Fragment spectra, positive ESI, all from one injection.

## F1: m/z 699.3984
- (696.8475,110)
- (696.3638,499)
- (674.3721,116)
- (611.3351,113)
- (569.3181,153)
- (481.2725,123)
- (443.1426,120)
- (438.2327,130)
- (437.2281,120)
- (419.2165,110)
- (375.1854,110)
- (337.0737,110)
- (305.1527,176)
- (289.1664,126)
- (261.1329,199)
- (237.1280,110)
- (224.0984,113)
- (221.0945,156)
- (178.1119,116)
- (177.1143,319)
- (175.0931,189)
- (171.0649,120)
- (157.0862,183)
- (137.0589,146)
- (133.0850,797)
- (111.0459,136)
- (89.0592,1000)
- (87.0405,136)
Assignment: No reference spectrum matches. Formula: undetermined. Low-mass fragments fit 157.0862 C8H13O3+, 89.0592 C4H9O2+. Often a marker: 89.0592 (polyethylene glycol unit); isomers are possible. RT 2.8 min.

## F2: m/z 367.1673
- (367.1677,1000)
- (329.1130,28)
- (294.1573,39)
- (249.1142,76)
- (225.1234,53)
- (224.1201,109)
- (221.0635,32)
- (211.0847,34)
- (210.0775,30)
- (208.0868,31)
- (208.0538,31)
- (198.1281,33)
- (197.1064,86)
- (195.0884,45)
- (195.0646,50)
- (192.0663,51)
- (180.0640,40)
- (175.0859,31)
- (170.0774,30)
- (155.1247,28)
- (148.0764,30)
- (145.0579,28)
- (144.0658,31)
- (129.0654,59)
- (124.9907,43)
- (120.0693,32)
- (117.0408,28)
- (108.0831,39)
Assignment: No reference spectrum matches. Formula: undetermined. Low-mass fragments fit 144.0658 C6H10NO3+, 129.0654 C5H9N2O2+. RT 3.0 min.

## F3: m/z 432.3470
- (432.3462,234) = precursor
- (415.3407,197)
- (414.3377,1000) = C27H44NO2+ loss of H2O
Assignment: The ion is C27H46NO3+. This scan alone may not settle the call. RT 3.1 min.

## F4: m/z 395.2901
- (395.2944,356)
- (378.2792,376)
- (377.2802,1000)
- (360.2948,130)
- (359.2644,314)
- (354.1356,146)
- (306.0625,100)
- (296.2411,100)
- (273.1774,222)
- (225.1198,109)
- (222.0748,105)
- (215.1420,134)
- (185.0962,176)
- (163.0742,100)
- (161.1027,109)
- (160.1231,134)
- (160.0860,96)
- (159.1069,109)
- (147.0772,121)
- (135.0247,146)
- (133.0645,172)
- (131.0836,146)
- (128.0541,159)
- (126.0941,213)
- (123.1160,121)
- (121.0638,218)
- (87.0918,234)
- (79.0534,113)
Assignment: Ion formula probably C22H39N2O4+. This scan alone may not settle the call. RT 3.2 min.

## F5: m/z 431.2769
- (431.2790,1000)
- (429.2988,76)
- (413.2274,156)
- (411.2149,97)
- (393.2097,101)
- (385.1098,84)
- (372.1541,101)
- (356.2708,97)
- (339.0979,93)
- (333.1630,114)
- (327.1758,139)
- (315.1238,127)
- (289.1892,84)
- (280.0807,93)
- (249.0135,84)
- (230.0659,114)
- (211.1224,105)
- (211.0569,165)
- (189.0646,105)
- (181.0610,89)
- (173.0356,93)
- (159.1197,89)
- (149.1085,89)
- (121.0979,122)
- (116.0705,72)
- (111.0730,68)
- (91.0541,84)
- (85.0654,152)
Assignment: Ion formula probably C24H40NaO5+. RT 3.5 min.

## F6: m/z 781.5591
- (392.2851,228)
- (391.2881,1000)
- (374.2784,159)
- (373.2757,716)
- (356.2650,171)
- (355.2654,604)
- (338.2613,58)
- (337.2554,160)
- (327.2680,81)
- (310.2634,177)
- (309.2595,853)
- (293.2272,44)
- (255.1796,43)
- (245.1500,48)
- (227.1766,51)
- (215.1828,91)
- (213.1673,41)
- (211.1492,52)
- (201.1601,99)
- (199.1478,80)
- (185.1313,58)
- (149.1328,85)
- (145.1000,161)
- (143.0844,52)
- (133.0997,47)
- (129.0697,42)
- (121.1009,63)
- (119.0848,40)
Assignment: The ion is C48H77O8+. RT 3.9 min.

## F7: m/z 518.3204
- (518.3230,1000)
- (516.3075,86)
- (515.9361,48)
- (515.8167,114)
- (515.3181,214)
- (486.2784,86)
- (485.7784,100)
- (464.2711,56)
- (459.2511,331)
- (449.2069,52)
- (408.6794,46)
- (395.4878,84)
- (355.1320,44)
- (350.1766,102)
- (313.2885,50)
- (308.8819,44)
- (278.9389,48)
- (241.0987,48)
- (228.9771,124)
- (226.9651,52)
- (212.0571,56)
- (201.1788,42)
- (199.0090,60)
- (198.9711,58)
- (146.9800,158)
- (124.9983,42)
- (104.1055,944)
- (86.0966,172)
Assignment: The ion is C24H50NNaO7P+. RT 4.8 min.

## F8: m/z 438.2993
- (438.3001,1000) = precursor
- (421.2856,68)
- (420.2881,107) = C21H43NO5P+ loss of H2O
- (410.0968,18)
- (395.2531,44) = C19H40O6P+ loss of C2H5N
- (364.2574,94)
- (347.1303,17)
- (334.8434,18)
- (301.1066,16)
- (297.2868,21)
- (291.1553,16)
- (285.2924,16)
- (284.2929,172) = C18H38NO+
- (282.2918,28)
- (267.2898,83)
- (267.1209,21)
- (266.2853,267) = C18H36N+
- (241.2696,18)
- (240.2675,18) = C16H34N+
- (238.1876,16)
- (201.1632,17) = C15H21+
- (199.0554,23)
- (169.0836,17)
- (155.0094,77) = C3H8O5P+
- (132.9798,28)
- (129.0882,18)
- (126.1032,18)
- (84.0800,19) = C5H10N+
Assignment: Probably LPE O-16:1, C21H44NO6P, as [M+H]+. RT 4.9 min.

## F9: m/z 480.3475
- (480.3449,1000) = precursor
- (477.2431,10)
- (459.0182,10)
- (458.1046,13)
- (444.1691,10)
- (426.3304,10)
- (371.1260,11)
- (341.2817,10)
- (320.9851,12)
- (308.3003,10)
- (269.0727,11)
- (261.0986,10)
- (251.1373,14)
- (240.1021,27)
- (224.1024,10)
- (209.1578,10)
- (192.1174,10)
- (185.0783,28)
- (184.0741,80) = C5H15NO4P+
- (184.0289,11) = C8H9O3P+•
- (181.1219,15) = C11H17O2+
- (181.0266,56) = C5H10O5P+
- (165.0946,11)
- (144.0494,15)
- (133.0995,9)
- (125.0001,38) = C2H6O4P+
- (104.1077,96) = C5H14NO+
- (86.0961,42) = C5H12N+
Assignment: Probably LPC O-16:1, C24H50NO6P, as [M+H]+. RT 5.0 min.

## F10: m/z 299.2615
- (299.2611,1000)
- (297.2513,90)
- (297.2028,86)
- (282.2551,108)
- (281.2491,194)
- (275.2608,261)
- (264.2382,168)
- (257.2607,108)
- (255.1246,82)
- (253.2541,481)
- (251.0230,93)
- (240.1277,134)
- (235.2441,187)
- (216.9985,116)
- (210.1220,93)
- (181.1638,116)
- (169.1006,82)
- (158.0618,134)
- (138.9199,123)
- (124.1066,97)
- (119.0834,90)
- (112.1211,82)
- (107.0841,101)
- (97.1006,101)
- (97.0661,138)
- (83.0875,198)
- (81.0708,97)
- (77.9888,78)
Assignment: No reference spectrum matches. Formula: undetermined. Losses from the precursor: CH2O2 + H2O to 235.2441. Low-mass fragments fit 97.1006 C7H13+, 81.0708 C6H9+. RT 5.7 min.

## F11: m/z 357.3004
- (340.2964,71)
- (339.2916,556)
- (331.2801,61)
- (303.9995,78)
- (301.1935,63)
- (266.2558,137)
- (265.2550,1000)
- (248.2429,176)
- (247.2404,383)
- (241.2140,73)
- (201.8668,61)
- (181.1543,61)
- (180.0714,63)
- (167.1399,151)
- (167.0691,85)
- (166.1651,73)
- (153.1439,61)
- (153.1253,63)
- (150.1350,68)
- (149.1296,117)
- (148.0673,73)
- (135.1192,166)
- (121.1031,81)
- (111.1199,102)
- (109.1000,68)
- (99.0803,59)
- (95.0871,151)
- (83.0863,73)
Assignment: The ion is C21H41O4+. This scan alone may not settle the call. RT 6.5 min.
